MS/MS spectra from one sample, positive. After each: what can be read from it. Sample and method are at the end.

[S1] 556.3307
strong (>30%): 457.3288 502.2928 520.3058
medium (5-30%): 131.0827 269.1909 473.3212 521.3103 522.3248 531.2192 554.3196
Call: Likely formula C29H49NO7S ([M+H]+, ion C29H50NO7S+). Likely class: Steroids and steroid derivatives. This scan alone may not settle the call. Confidence 0.78. Retention 292 s.
Assigned peaks: 457.3288: C29H45O4+ (H5NO3S lost); 473.3212: C29H45O5+ (H5NO2S lost); 502.2928: C29H44NO4S+ (3 H2O lost); 520.3058: C29H46NO5S+ (2 H2O lost)

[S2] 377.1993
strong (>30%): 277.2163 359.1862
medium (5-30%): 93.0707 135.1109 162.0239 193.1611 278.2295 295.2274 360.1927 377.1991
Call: Tentatively CNCC(O)c1ccc(Cl)c(C(=O)NCC23CC4CC(CC(C4)C2)C3)c1 (C21H29ClN2O2, [M+H]+). This scan alone may not settle the call. Confidence 0.59. Retention 300 s.
Candidates for C21H29ClN2O2 [M+H]+, with the chance of each: CNCC(O)c1ccc(Cl)c(C(=O)NCC23CC4CC(CC(C4)C2)C3)c1, p=0.59; other, p=0.41
Assigned peaks: 93.0707: C7H9+; 277.2163: C18H29O2+ (C3HClN2 lost); 359.1862: C21H28ClN2O+ (H2O lost); 377.1991: C21H30ClN2O2+ (precursor)

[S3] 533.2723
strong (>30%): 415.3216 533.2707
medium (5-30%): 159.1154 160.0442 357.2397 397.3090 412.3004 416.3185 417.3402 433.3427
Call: Best ion formula, uncertain: C27H42NaO9+. This scan alone may not settle the call. Retention 287 s.

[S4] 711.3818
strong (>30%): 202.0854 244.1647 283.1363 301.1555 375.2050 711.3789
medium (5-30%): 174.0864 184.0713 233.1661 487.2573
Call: Unknown. Retention 286 s.

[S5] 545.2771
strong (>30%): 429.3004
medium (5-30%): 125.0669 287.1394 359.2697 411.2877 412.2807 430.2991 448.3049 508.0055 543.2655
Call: Best ion formula, uncertain: C27H45O9S+. Likely class: Steroids and steroid derivatives. This scan alone may not settle the call. Confidence 0.87. Retention 287 s.
Assigned peaks: 429.3004: C24H45O4S+

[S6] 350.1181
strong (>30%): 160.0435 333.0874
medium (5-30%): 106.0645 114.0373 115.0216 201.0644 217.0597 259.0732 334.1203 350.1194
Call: Tentatively Ampicillin, CC1(C)SC2C(NC(=O)C(N)c3ccccc3)C(=O)N2C1C(=O)O or a related isomer (C16H19N3O4S, [M+H]+). Likely class: Lactams. Confidence 0.57. Retention 278 s.
Candidates for C16H19N3O4S [M+H]+, with the chance of each: Ampicillin, CC1(C)SC2C(NC(=O)C(N)c3ccccc3)C(=O)N2C1C(=O)O, p=0.57; CC1(C)SC(C2NC(=O)C(c3ccccc3)NC2=O)NC1C(=O)O, p=0.10; Penicillin T, CC1(C)SC2C(NC(=O)Cc3ccc(N)cc3)C(=O)N2C1C(=O)O, p=0.06; other, p=0.27
Assigned peaks: 106.0645: C7H8N+; 114.0373: C5H8NS+; 115.0216: C5H7OS+; 160.0435: C6H10NO2S+; 201.0644: C11H9N2O2+; 217.0597: C11H9N2O3+; 333.0874: C16H17N2O4S+ (NH3 lost); 350.1194: C16H20N3O4S+ (precursor)

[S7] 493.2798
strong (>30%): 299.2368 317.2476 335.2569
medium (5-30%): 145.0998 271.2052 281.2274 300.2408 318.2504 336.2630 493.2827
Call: Best ion formula, uncertain: C27H41O8+. Confidence 0.59. Retention 283 s.
Assigned peaks: 145.0998: C11H13+; 271.2052: C19H27O+; 281.2274: C21H29+; 299.2368: C21H31O+; 317.2476: C21H33O2+; 335.2569: C21H35O3+; 493.2827: C27H41O8+ (precursor)

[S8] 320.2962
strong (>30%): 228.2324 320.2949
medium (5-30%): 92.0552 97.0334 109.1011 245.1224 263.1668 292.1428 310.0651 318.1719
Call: Best ion formula, uncertain: C21H38NO+. This scan alone may not settle the call. Retention 290 s.

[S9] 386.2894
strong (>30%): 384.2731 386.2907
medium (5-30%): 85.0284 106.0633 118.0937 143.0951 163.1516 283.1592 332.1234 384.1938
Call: Best ion formula, uncertain: C21H40NO5+. This scan alone may not settle the call. Retention 293 s.

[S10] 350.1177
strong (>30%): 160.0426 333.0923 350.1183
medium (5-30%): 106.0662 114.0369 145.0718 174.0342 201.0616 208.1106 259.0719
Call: Tentatively Ampicillin, CC1(C)SC2C(NC(=O)C(N)c3ccccc3)C(=O)N2C1C(=O)O or a related isomer (C16H19N3O4S, [M+H]+). Confidence 0.57. Retention 280 s.
Candidates for C16H19N3O4S [M+H]+, with the chance of each: Ampicillin, CC1(C)SC2C(NC(=O)C(N)c3ccccc3)C(=O)N2C1C(=O)O, p=0.57; other, p=0.43
Assigned peaks: 106.0662: C7H8N+; 114.0369: C5H8NS+; 160.0426: C6H10NO2S+; 333.0923: C16H17N2O4S+ (NH3 lost); 350.1183: C16H20N3O4S+ (precursor)

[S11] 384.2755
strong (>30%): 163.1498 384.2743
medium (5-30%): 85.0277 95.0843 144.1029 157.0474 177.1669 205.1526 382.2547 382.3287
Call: Best ion formula, uncertain: C21H38NO5+. Retention 299 s.

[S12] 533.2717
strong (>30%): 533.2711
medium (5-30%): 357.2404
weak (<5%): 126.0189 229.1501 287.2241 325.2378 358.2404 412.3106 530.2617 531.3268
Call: Best ion formula, uncertain: C27H42NaO9+. Retention 283 s.

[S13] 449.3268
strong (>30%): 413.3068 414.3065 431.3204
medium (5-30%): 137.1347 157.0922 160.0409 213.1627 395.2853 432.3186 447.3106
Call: Best ion formula, uncertain: C27H45O5+. Retention 294 s.

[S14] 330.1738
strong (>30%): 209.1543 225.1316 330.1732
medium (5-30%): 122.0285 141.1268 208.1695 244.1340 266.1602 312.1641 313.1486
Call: Likely formula C16H27NO4S ([M+H]+, ion C16H28NO4S+). Confidence 0.90. Retention 299 s.
Assigned peaks: 122.0285: C3H8NO2S+; 141.1268: C9H17O+; 208.1695: C13H22NO+; 209.1543: C13H21O2+; 225.1316: C13H21OS+; 312.1641: C16H26NO3S+ (H2O lost); 313.1486: C16H25O4S+ (NH3 lost); 330.1732: C16H28NO4S+ (precursor)

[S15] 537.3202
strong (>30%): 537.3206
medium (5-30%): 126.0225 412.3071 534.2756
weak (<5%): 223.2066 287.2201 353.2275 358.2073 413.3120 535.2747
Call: Likely formula C25H48N2O8S ([M+H]+, ion C25H49N2O8S+). This scan alone may not settle the call. Confidence 0.89. Retention 287 s.
Candidates for C25H48N2O8S [M+H]+, with the chance of each: C[N+](C)(C)CC(CC(=O)[O-])OC(=O)CCCCCCCCCCCCCCC(=O)NCCS(=O)(=O)O (in silico), p=0.15; other, p=0.85
Assigned peaks: 126.0225: C2H8NO3S+; 223.2066: C15H27O+; 287.2201: C16H31O4+; 353.2275: C15H33N2O7+; 358.2073: C18H32NO4S+; 412.3071: C23H42NO5+; 537.3206: C25H49N2O8S+ (precursor)

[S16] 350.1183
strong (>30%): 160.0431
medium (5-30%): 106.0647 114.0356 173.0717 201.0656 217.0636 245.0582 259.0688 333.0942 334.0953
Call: Tentatively Ampicillin, CC1(C)SC2C(NC(=O)C(N)c3ccccc3)C(=O)N2C1C(=O)O or a related isomer (C16H19N3O4S, [M+H]+). Likely class: Lactams. Confidence 0.57. Retention 281 s.
Candidates for C16H19N3O4S [M+H]+, with the chance of each: Ampicillin, CC1(C)SC2C(NC(=O)C(N)c3ccccc3)C(=O)N2C1C(=O)O, p=0.57; CC1(C)SC(=O)C(NC(=O)C(N)c2ccccc2)=CNC1C(=O)O, p=0.08; CC1(C)SC(C2NC(=O)C(c3ccccc3)NC2=O)NC1C(=O)O, p=0.07; other, p=0.28
Assigned peaks: 106.0647: C7H8N+; 114.0356: C5H8NS+; 160.0431: C6H10NO2S+; 173.0717: C10H9N2O+; 201.0656: C11H9N2O2+; 217.0636: C8H13N2O3S+; 245.0582: C9H13N2O4S+; 259.0688: C13H11N2O4+ (C3H9NS lost)

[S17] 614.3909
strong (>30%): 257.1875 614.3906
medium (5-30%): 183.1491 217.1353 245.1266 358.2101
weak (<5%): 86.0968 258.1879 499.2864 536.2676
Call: Low-mass fragments fit 86.0968 C5H12N+. Retention 300 s.

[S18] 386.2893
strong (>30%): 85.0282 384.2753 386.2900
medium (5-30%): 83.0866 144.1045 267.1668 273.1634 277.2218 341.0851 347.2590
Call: Best ion formula, uncertain: C21H40NO5+. This scan alone may not settle the call. Retention 294 s.

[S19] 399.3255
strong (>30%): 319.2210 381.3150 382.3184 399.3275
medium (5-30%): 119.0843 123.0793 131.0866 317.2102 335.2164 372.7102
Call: Best ion formula, uncertain: C27H43O2+. Some main peaks are unassigned, so the spectrum may be mixed. Retention 298 s.

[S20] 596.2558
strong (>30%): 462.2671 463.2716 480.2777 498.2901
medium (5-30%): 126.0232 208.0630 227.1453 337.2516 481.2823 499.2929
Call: Tentatively 3-Sulfocholyltaurine, CC(CCC(=O)NCCS(=O)(=O)O)C1CCC2C3C(O)CC4CC(OS(=O)(=O)O)CCC4(C)C3CC(O)C12C or a related isomer (C26H45NO10S2, [M+H]+). Likely class: Steroids and steroid derivatives. Confidence 0.51. Retention 285 s.
Candidates for C26H45NO10S2 [M+H]+, with the chance of each: 3-Sulfocholyltaurine, CC(CCC(=O)NCCS(=O)(=O)O)C1CCC2C3C(O)CC4CC(OS(=O)(=O)O)CCC4(C)C3CC(O)C12C, p=0.32; CC(CCC(=O)NCCS(=O)(=O)O)C1CCC2C3C(OS(=O)(=O)O)CC4CC(O)CCC4(C)C3CC(O)C12C, p=0.07; CC(CCC(=O)NCCS(=O)(=O)O)C1CCC2C3C(OS(=O)(=O)O)C(O)C4CC(O)CCC4(C)C3CCC12C, p=0.03; other, p=0.58
Assigned peaks: 126.0232: C2H8NO3S+; 208.0630: C7H14NO4S+; 227.1453: C13H23OS+; 337.2516: C24H33O+; 498.2901: C26H44NO6S+ (H2O4S lost)

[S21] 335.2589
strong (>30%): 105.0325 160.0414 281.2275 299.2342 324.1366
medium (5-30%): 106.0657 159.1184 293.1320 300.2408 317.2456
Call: Likely formula C21H34O3 ([M+H]+, ion C21H35O3+). Some main peaks are unassigned, so the spectrum may be mixed. Retention 281 s.

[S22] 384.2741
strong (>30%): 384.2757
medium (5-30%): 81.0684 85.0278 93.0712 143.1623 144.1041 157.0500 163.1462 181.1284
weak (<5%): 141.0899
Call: Best ion formula, uncertain: C21H38NO5+. Confidence 0.84. Retention 298 s.
Assigned peaks: 81.0684: C6H9+; 85.0278: C4H5O2+; 93.0712: C7H9+; 141.0899: C8H13O2+; 157.0500: C7H9O4+; 163.1462: C12H19+; 384.2757: C21H38NO5+ (precursor)

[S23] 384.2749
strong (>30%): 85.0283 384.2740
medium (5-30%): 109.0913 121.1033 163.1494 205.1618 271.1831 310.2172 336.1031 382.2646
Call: Best ion formula, uncertain: C21H38NO5+. Retention 301 s.

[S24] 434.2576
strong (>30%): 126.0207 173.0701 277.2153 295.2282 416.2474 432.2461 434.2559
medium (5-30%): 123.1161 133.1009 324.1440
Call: Neutral losses: H2O to 416.2474. Retention 290 s.

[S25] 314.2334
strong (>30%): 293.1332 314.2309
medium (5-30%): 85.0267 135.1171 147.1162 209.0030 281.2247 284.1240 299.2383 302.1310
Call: Best ion formula, uncertain: C17H32NO4+. This scan alone may not settle the call. Some main peaks are unassigned, so the spectrum may be mixed. Retention 283 s.

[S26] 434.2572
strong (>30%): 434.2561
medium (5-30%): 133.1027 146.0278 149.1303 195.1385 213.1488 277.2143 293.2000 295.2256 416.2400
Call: No annotation. Retention 292 s.

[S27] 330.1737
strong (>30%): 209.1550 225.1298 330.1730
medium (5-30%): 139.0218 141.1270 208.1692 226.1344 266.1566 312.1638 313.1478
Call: Likely formula C16H27NO4S ([M+H]+, ion C16H28NO4S+). Likely class: Carboxylic acids and derivatives. Confidence 0.89. Retention 296 s.
Assigned peaks: 139.0218: C7H7OS+; 141.1270: C9H17O+; 208.1692: C13H22NO+; 209.1550: C13H21O2+; 225.1298: C13H21OS+; 266.1566: C15H24NOS+ (CH2O2 + H2O lost); 312.1638: C16H26NO3S+ (H2O lost); 313.1478: C16H25O4S+ (NH3 lost); 330.1730: C16H28NO4S+ (precursor)

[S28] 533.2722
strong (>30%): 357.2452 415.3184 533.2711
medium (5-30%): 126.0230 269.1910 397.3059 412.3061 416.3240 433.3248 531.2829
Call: Best ion formula, uncertain: C27H42NaO9+. This scan alone may not settle the call. Some main peaks are unassigned, so the spectrum may be mixed. Retention 286 s.

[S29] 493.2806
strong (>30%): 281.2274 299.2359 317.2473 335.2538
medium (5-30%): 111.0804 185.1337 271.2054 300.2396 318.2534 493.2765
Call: Best ion formula, uncertain: C27H41O8+. Confidence 0.59. Retention 281 s.
Assigned peaks: 111.0804: C7H11O+; 185.1337: C14H17+; 271.2054: C19H27O+; 281.2274: C21H29+; 299.2359: C21H31O+; 317.2473: C21H33O2+; 493.2765: C27H41O8+ (precursor)

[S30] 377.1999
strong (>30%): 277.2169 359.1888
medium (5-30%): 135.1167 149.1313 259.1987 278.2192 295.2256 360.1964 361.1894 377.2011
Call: Tentatively CNCC(O)c1ccc(Cl)c(C(=O)NCC23CC4CC(CC(C4)C2)C3)c1 (C21H29ClN2O2, [M+H]+). This scan alone may not settle the call. Confidence 0.59. Retention 301 s.
Candidates for C21H29ClN2O2 [M+H]+, with the chance of each: CNCC(O)c1ccc(Cl)c(C(=O)NCC23CC4CC(CC(C4)C2)C3)c1, p=0.59; other, p=0.41
Assigned peaks: 135.1167: C10H15+; 149.1313: C11H17+; 277.2169: C18H29O2+ (C3HClN2 lost); 359.1888: C21H28ClN2O+ (H2O lost); 377.2011: C21H30ClN2O2+ (precursor)

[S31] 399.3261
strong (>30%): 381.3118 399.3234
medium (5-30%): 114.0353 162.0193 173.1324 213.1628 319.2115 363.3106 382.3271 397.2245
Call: Best ion formula, uncertain: C27H43O2+. Retention 297 s.

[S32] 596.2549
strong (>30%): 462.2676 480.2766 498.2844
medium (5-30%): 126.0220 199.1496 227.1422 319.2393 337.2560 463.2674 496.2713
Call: Tentatively 3-Sulfocholyltaurine, CC(CCC(=O)NCCS(=O)(=O)O)C1CCC2C3C(O)CC4CC(OS(=O)(=O)O)CCC4(C)C3CC(O)C12C or a related isomer (C26H45NO10S2, [M+H]+). Confidence 0.51. Retention 284 s.
Candidates for C26H45NO10S2 [M+H]+, with the chance of each: 3-Sulfocholyltaurine, CC(CCC(=O)NCCS(=O)(=O)O)C1CCC2C3C(O)CC4CC(OS(=O)(=O)O)CCC4(C)C3CC(O)C12C, p=0.32; CC(CCC(=O)NCCS(=O)(=O)O)C1CCC2C3C(OS(=O)(=O)O)CC4CC(O)CCC4(C)C3CC(O)C12C, p=0.07; CC(CCC(=O)NCCS(=O)(=O)O)C1CCC2C3C(OS(=O)(=O)O)C(O)C4CC(O)CCC4(C)C3CCC12C, p=0.03; other, p=0.58
Assigned peaks: 126.0220: C2H8NO3S+; 227.1422: C16H19O+; 319.2393: C24H31+; 463.2674: C23H43O7S+; 498.2844: C26H44NO6S+ (H2O4S lost)

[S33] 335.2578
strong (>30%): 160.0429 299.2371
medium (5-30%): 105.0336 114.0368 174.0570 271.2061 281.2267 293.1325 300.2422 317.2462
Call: Likely formula C21H34O3 ([M+H]+, ion C21H35O3+). Some main peaks are unassigned, so the spectrum may be mixed. Retention 282 s.

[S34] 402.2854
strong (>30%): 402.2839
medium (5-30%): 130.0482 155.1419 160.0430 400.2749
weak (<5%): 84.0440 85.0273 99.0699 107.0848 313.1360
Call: Composition C21H40NO6+; not identified further. This scan alone may not settle the call. Retention 277 s.

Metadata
Species: Mus musculus
Acquired on: maXis
Preparation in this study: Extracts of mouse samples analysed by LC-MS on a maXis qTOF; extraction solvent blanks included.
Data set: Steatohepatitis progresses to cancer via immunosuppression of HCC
Tags: HCC, NAFLD, NASH
Repository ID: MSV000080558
